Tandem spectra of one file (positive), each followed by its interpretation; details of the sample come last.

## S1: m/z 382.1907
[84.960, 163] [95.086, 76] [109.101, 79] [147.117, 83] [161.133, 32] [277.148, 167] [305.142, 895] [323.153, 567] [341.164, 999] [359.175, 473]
By mass alone: 147.117 C11H15+, 109.101 C8H13+, 95.086 C7H11+. Candidate ion formulas, none certain: C16H32NO7S+, score 0.22. Retention 8.2 min.

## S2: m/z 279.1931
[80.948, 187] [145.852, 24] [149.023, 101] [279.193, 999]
Ion formula probably C15H28NaO3+. This ion alone may not settle the call. Retention 8.3 min.

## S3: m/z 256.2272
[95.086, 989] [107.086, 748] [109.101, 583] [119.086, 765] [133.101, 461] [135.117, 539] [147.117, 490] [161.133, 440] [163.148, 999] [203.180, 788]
Assigned ions: 203.180 C15H23+, 163.148 C12H19+, 119.086 C9H11+, 109.101 C8H13+, 107.086 C8H11+, 95.086 C7H11+. Likely formula C15H26O2 ([M+NH4]+, ion C15H30NO2+). Retention 8.1 min.

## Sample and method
Species: Fusarium culmorum
Acquired on: Q-Exactive
Preparation in this study: Extracts from PDA agar plates; untargeted LC-MS/MS on a Q-Exactive.
This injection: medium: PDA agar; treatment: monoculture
Data set: Fusarium - Serratia Interaction
